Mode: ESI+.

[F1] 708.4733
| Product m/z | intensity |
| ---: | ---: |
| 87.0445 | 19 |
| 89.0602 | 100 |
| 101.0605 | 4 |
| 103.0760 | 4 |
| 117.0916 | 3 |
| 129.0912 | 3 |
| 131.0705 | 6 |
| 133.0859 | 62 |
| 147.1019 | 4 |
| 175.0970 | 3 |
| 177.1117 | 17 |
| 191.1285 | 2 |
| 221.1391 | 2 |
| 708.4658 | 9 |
Ion C32H70NO15+, likely [M+NH4]+ of C32H66O15; structure open. Class: Organooxygen compounds. (p = 0.85). RT 4.5 min.
Annotated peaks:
- 87.0445 = C4H7O2+
- 89.0602 = C4H9O2+
- 103.0760 = C5H11O2+
- 131.0705 = C6H11O3+
- 133.0859 = C6H13O3+
- 177.1117 = C8H17O4+

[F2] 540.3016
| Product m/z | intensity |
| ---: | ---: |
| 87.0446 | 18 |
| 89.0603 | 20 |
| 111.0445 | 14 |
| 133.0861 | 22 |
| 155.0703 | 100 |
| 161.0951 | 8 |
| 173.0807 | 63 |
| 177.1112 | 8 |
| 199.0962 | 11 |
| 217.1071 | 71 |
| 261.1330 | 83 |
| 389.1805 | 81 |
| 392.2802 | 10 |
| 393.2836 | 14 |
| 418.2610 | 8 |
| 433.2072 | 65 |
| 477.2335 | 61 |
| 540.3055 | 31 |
Tentative composition C24H46NO12+. (p = 0.81). RT 4.5 min.
Annotated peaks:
- 87.0446 = C4H7O2+
- 89.0603 = C4H9O2+
- 111.0445 = C6H7O2+
- 133.0861 = C6H13O3+
- 155.0703 = C8H11O3+
- 173.0807 = C8H13O4+
- 199.0962 = C10H15O4+
- 217.1071 = C10H17O5+
- 261.1330 = C12H21O6+
- 392.2802 = C23H38NO4+
- 477.2335 = C22H37O11+ (loss of C2H9NO)
- 540.3055 = C24H46NO12+ precursor

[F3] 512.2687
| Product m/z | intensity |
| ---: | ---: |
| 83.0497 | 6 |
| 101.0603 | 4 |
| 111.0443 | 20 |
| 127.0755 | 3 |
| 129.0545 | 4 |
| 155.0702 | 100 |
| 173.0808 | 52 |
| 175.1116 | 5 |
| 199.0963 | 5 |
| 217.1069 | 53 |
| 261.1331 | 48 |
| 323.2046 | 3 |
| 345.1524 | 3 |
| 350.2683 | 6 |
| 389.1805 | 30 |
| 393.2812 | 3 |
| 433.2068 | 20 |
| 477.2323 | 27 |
Tentative composition C22H42NO12+. (p = 0.55). RT 4.5 min.
Annotated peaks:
- 83.0497 = C5H7O+
- 111.0443 = C6H7O2+
- 129.0545 = C6H9O3+
- 155.0702 = C8H11O3+
- 173.0808 = C8H13O4+
- 175.1116 = C12H15O+
- 199.0963 = C10H15O4+
- 217.1069 = C10H17O5+
- 261.1331 = C12H21O6+
- 433.2068 = C20H33O10+ (loss of C2H9NO2)
- 477.2323 = C22H37O11+ (loss of H2O + NH3)
Ranked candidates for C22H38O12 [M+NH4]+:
- 15% O=C(CCCCC(=O)OCCOC(=O)CCCCC(=O)OCCOCCO)OCCOCCO (in silico)
- 85% other

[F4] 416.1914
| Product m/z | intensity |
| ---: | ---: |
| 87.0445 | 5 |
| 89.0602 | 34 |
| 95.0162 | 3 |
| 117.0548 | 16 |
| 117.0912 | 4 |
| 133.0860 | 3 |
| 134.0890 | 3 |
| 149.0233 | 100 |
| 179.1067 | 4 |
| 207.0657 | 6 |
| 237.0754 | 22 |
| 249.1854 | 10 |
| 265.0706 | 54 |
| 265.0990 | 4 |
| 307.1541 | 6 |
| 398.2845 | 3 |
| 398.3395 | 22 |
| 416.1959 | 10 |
Tentative composition C19H30NO9+. This spectrum alone may not be enough to confirm it. (p = 0.66). RT 4.5 min.
Annotated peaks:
- 87.0445 = C4H7O2+
- 89.0602 = C4H9O2+
- 117.0548 = C5H9O3+
- 117.0912 = C6H13O2+
- 149.0233 = C8H5O3+
- 207.0657 = C11H11O4+
- 237.0754 = C12H13O5+
- 249.1854 = C16H25O2+
- 307.1541 = C17H23O5+
- 416.1959 = C19H30NO9+ precursor

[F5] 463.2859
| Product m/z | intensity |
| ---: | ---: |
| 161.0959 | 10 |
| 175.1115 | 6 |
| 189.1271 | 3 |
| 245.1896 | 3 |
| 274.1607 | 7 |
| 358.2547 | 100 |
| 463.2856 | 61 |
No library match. Candidate ion formulas, none certain: C27H43O4S+, score 0.17. RT 4.6 min.

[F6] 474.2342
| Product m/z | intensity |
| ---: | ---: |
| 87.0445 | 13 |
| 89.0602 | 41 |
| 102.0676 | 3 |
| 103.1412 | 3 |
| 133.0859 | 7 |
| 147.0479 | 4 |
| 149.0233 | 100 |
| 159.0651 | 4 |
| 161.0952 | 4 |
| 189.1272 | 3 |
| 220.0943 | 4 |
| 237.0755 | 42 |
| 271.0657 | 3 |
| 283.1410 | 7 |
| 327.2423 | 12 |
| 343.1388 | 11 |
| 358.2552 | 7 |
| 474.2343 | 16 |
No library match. Candidate ion formulas, none certain: C22H36NO10+, score 0.71. If right, neutral C22H32O10, [M+NH4]+. If C22H36NO10+: main product ions: 343.1388 C16H23O8+, 237.0755 C12H13O5+, 159.0651 C7H11O4+, 149.0233 C8H5O3+, 133.0859 C6H13O3+, 89.0602 C4H9O2+, 87.0445 C4H7O2+. RT 4.6 min.

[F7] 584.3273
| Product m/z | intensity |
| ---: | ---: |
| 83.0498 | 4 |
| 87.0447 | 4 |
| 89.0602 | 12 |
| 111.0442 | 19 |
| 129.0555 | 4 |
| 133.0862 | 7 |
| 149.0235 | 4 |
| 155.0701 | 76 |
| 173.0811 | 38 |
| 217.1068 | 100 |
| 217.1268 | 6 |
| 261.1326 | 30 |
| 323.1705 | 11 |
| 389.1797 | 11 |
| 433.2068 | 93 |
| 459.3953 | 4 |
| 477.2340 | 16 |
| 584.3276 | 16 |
Tentative composition C26H50NO13+. (p = 0.76). RT 4.6 min.
Annotated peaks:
- 83.0498 = C5H7O+
- 87.0447 = C4H7O2+
- 89.0602 = C4H9O2+
- 111.0442 = C6H7O2+
- 129.0555 = C6H9O3+
- 133.0862 = C6H13O3+
- 155.0701 = C8H11O3+
- 173.0811 = C8H13O4+
- 217.1068 = C10H17O5+
- 323.1705 = C14H27O8+
- 584.3276 = C26H50NO13+ precursor
Ranked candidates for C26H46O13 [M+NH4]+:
- 12% CCOCCOCCOC(=O)CCCCC(=O)OCCOCCOC(=O)CCCCC(=O)OCCOCCO (in silico)
- 88% other

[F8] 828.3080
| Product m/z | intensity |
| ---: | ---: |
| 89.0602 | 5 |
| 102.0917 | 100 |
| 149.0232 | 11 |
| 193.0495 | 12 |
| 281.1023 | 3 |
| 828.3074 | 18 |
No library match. No formula scored well. Small ions: 102.0917 C5H12NO+, 89.0602 C4H9O2+. RT 4.7 min.

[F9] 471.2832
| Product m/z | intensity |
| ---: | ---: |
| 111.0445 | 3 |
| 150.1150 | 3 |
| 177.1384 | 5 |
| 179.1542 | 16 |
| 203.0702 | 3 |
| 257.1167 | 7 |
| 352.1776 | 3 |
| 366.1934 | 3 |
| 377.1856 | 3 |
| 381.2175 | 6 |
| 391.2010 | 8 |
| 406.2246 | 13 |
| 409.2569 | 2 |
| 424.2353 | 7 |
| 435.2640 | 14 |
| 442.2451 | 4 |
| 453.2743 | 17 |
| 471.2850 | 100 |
Ion C27H39N2O5+, likely [M+H]+ of C27H38N2O5; structure open. (p = 0.86). RT 4.7 min.
Annotated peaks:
- 111.0445 = C6H7O2+
- 150.1150 = C9H14N2+•
- 177.1384 = C11H17N2+
- 179.1542 = C11H19N2+
- 203.0702 = C12H11O3+
- 352.1776 = C21H24N2O3+•
- 366.1934 = C22H26N2O3+•
- 381.2175 = C23H29N2O3+ (loss of C4H10O2)
- 391.2010 = C24H27N2O3+ (loss of C3H12O2)
- 406.2246 = C25H30N2O3+•
- 424.2353 = C25H32N2O4+•
- 435.2640 = C27H35N2O3+ (loss of 2 H2O)
- 453.2743 = C27H37N2O4+ (loss of H2O)
- 471.2850 = C27H39N2O5+ precursor

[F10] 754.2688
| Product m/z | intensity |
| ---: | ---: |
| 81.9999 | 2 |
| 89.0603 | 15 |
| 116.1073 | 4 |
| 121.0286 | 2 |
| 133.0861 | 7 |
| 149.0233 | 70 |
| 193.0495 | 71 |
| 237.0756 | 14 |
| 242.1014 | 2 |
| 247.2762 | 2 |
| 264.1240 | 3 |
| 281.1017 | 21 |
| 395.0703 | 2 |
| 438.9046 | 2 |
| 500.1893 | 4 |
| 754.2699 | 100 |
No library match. Candidate ion formulas, none certain: C36H45NNaO15+, score 0.47. Small ions: 133.0861 C6H13O3+, 116.1073 C6H14NO+, 89.0603 C4H9O2+. Often a marker: 89.0603 (polyethylene glycol unit); isomers are possible. RT 4.8 min.

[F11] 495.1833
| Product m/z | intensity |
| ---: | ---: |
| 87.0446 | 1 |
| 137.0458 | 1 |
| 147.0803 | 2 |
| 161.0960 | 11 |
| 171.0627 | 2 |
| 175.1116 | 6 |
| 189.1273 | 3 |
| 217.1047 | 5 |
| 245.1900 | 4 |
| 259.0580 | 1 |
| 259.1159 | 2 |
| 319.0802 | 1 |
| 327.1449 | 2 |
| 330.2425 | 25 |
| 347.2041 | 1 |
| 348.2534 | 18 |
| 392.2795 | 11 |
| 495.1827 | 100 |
The ion is C22H32NaO11+. This ion alone may not settle the call. RT 4.9 min.

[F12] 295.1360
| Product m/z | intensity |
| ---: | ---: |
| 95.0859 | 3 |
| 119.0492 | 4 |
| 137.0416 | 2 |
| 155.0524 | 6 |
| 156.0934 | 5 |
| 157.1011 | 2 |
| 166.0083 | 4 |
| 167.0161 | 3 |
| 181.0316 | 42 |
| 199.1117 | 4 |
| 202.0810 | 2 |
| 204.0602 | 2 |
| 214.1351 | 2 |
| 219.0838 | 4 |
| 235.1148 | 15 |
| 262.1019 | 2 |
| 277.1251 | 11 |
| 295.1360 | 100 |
Ion C16H23O3S+, likely [M+H]+ of C16H22O3S; structure open. (p = 0.79). RT 4.9 min.
Annotated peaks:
- 95.0859 = C7H11+
- 119.0492 = C8H7O+
- 137.0416 = C8H9S+
- 155.0524 = C8H11OS+
- 156.0934 = C12H12+•
- 166.0083 = C8H6O2S+•
- 167.0161 = C8H7O2S+
- 181.0316 = C9H9O2S+
- 199.1117 = C14H15O+ (loss of C2H8O2S)
- 219.0838 = C13H15OS+ (loss of C3H8O2)
- 235.1148 = C14H19OS+ (loss of C2H4O2)
- 295.1360 = C16H23O3S+ precursor

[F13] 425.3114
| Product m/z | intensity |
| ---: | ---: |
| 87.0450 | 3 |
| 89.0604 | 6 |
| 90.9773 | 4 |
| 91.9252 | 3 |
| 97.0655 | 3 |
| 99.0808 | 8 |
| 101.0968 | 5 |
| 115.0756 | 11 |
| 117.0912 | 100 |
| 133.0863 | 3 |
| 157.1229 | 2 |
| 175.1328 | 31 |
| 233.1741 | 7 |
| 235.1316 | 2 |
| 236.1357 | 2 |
[M+H]+ of C21H44O8; best candidate, uncertain: PPG (7), CC(O)COC(C)COC(C)COC(C)COC(C)COC(C)COC(C)CO. Class: Organooxygen compounds. (p = 0.68). RT 5.1 min.
Annotated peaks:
- 89.0604 = C4H9O2+
- 99.0808 = C6H11O+
- 101.0968 = C6H13O+
- 115.0756 = C6H11O2+
- 117.0912 = C6H13O2+
- 175.1328 = C9H19O3+
Ranked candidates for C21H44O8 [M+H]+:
- 68% PPG (7), CC(O)COC(C)COC(C)COC(C)COC(C)COC(C)COC(C)CO
- 7% CC(O)COCC(C)OCC(C)OCC(C)OCC(C)OCC(C)OCC(C)O
- 6% OCCCOCCCOCCCOCCCOCCCOCCCOCCCO
- 19% other

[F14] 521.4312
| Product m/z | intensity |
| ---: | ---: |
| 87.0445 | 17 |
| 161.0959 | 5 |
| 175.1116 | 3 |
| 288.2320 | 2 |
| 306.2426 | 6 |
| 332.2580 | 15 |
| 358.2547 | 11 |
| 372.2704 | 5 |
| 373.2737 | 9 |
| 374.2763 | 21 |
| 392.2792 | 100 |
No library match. Candidate ion formulas, none certain: C31H57N2O4+, score 0.41. Small ions: 87.0445 C4H7O2+. RT 5.1 min.

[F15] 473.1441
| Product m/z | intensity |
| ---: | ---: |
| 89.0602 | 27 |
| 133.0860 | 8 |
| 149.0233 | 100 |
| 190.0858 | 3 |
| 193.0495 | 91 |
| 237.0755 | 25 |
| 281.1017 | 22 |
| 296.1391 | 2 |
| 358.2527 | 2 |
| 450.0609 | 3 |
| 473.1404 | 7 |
Tentative composition C24H25O10+. Possibly formed in the source. (p = 0.81). RT 5.3 min.
Annotated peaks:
- 89.0602 = C4H9O2+
- 133.0860 = C6H13O3+
- 149.0233 = C8H5O3+
- 193.0495 = C10H9O4+
- 237.0755 = C12H13O5+
- 281.1017 = C14H17O6+
- 473.1404 = C24H25O10+ precursor

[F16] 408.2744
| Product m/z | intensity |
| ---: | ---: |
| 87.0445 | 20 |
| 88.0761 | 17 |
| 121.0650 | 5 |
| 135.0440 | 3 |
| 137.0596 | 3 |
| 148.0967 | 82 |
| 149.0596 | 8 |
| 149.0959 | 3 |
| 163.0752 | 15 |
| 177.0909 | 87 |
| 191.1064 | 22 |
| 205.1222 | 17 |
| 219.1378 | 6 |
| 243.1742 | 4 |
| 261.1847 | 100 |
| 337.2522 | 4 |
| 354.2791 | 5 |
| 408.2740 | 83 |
Tentative composition C23H38NO5+. (p = 0.82). RT 5.4 min.
Annotated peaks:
- 87.0445 = C4H7O2+
- 88.0761 = C4H10NO+
- 121.0650 = C8H9O+
- 148.0967 = C6H14NO3+
- 149.0596 = C9H9O2+
- 163.0752 = C10H11O2+
- 177.0909 = C11H13O2+
- 191.1064 = C12H15O2+
- 205.1222 = C13H17O2+
- 219.1378 = C14H19O2+
- 261.1847 = C17H25O2+
- 408.2740 = C23H38NO5+ precursor

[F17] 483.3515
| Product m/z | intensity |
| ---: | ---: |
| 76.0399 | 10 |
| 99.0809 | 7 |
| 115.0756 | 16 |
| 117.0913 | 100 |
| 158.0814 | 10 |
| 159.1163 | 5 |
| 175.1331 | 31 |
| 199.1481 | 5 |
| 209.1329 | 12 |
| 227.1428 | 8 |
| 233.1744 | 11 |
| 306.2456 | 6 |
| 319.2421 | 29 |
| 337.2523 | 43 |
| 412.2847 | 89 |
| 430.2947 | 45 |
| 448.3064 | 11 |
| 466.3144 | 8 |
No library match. No formula scored well. Small ions: 158.0814 C7H12NO3+, 117.0913 C6H13O2+, 115.0756 C6H11O2+, 99.0809 C6H11O+, 76.0399 C2H6NO2+. RT 5.5 min.

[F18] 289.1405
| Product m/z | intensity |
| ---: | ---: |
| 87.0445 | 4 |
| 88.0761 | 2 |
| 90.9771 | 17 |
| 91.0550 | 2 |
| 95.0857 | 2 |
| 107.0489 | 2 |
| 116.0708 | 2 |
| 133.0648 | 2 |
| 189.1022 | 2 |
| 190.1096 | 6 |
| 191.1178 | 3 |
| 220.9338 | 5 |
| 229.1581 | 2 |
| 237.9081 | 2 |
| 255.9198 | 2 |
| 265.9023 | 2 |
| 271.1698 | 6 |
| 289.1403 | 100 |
The ion is C15H22NaO4+. This ion alone may not settle the call. RT 5.5 min.

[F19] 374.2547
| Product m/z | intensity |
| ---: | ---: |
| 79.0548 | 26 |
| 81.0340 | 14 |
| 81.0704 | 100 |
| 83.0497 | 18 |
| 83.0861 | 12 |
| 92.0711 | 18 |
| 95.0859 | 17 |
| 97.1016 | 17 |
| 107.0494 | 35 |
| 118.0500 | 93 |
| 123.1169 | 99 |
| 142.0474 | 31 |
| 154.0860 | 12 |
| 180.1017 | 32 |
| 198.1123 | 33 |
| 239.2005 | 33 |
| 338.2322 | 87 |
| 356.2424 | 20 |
Tentative composition C19H36NO6+. (p = 0.57). RT 5.6 min.
Annotated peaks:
- 79.0548 = C6H7+
- 81.0340 = C5H5O+
- 81.0704 = C6H9+
- 83.0497 = C5H7O+
- 83.0861 = C6H11+
- 92.0711 = C3H10NO2+
- 95.0859 = C7H11+
- 97.1016 = C7H13+
- 107.0494 = C7H7O+
- 118.0500 = C4H8NO3+
- 123.1169 = C9H15+
- 154.0860 = C8H12NO2+
- 180.1017 = C10H14NO2+
- 198.1123 = C10H16NO3+
- 239.2005 = C15H27O2+
- 338.2322 = C19H32NO4+ (loss of 2 H2O)

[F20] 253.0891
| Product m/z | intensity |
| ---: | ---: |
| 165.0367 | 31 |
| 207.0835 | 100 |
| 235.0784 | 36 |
Ion C13H17O3S+, likely [M+H]+ of C13H16O3S; structure open. (p = 0.90). RT 5.7 min.
Annotated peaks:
- 165.0367 = C9H9OS+ (loss of C4H8O2)
- 207.0835 = C12H15OS+ (loss of CH2O2)
- 235.0784 = C13H15O2S+ (loss of H2O)
Ranked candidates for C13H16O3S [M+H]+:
- 34% 5-(4-ethylsulfanylphenyl)-5-oxopentanoic acid, CCSc1ccc(C(=O)CCCC(=O)O)cc1
- 4% 3,3,5,5-tetramethyl-6-thiophen-2-yloxane-2,4-dione, CC1(C)C(=O)OC(c2cccs2)C(C)(C)C1=O
- 62% other

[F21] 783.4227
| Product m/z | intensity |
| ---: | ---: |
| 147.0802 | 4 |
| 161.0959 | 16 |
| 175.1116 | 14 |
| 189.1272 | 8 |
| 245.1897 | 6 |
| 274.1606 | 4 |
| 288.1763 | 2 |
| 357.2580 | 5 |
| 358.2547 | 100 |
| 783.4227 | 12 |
Tentative composition C44H60N2NaO9+. This ion alone may not settle the call. (p = 0.53). RT 5.8 min.
Annotated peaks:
- 161.0959 = C11H13O+
- 175.1116 = C12H15O+
- 189.1272 = C13H17O+
- 245.1897 = C17H25O+
- 274.1606 = C20H20N+
- 357.2580 = C27H33+
- 358.2547 = C26H32N+
- 783.4227 = C44H60N2NaO9+ precursor

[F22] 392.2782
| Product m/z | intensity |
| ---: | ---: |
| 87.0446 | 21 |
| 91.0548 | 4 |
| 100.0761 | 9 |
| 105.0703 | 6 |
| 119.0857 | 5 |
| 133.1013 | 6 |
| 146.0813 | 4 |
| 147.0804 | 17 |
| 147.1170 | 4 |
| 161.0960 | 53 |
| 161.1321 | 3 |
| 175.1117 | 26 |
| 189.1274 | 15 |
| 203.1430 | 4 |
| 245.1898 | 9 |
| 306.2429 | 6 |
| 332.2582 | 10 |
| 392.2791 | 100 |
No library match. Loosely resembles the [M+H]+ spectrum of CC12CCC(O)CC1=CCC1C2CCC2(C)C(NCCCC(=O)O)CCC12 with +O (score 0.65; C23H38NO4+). Candidate ion formulas, none certain: C23H38NO4+, score 0.51. If C23H38NO4+: fragments: 332.2582 C21H34NO2+, 306.2429 C19H32NO2+, 245.1898 C17H25O+, 203.1430 C14H19O+, 189.1274 C13H17O+, 175.1117 C12H15O+, 161.1321 C12H17+, 161.0960 C11H13O+, 147.1170 C11H15+, 147.0804 C10H11O+, 146.0813 C6H12NO3+, 133.1013 C10H13+, 119.0857 C9H11+, 105.0703 C8H9+, 100.0761 C5H10NO+, 91.0548 C7H7+, 87.0446 C4H7O2+. Precursor loses C2H4O2 to 332.2582. RT 5.9 min.

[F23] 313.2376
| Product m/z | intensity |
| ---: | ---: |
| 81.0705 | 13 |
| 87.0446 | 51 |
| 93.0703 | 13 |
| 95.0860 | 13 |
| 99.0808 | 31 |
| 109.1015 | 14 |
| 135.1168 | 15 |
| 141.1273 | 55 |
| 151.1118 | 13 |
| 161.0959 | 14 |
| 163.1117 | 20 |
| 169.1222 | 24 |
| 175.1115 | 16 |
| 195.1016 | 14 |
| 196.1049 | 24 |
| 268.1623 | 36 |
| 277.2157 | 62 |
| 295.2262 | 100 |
The ion is C18H33O4+. (p = 1.00). RT 5.9 min.
Annotated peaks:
- 81.0705 = C6H9+
- 87.0446 = C4H7O2+
- 93.0703 = C7H9+
- 95.0860 = C7H11+
- 99.0808 = C6H11O+
- 109.1015 = C8H13+
- 135.1168 = C10H15+
- 141.1273 = C9H17O+
- 151.1118 = C10H15O+
- 161.0959 = C11H13O+
- 163.1117 = C11H15O+
- 169.1222 = C10H17O2+
- 277.2157 = C18H29O2+ (loss of 2 H2O)

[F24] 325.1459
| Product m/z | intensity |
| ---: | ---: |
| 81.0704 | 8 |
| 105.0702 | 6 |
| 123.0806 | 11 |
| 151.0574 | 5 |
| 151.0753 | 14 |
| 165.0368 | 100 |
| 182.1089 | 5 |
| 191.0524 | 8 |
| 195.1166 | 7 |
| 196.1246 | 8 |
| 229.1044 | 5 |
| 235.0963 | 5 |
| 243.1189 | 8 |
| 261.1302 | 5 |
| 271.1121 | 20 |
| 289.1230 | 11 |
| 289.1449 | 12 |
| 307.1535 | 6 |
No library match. No formula scored well. Small ions: 123.0806 C8H11O+, 105.0702 C8H9+, 81.0704 C6H9+. RT 6.0 min.

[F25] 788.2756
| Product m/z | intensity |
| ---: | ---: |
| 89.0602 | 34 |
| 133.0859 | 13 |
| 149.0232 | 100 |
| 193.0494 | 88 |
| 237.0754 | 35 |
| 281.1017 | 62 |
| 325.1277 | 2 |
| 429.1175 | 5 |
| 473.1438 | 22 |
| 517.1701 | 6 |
Ion C38H46NO17+, likely [M+NH4]+ of C38H42O17; structure open. (p = 0.84). RT 6.0 min.
Annotated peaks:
- 89.0602 = C4H9O2+
- 133.0859 = C6H13O3+
- 149.0232 = C8H5O3+
- 193.0494 = C10H9O4+
- 237.0754 = C12H13O5+
- 281.1017 = C14H17O6+
- 429.1175 = C22H21O9+
- 473.1438 = C24H25O10+
- 517.1701 = C26H29O11+

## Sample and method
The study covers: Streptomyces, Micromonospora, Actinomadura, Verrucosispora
Acquired on: Q Exactive
Method: Q Exactive, C18, positive mode
Strain: PTE-011
Medium: medium A1
Extract: ethyl acetate
Material: bacterial culture crude extract
Time: 7 days
Study: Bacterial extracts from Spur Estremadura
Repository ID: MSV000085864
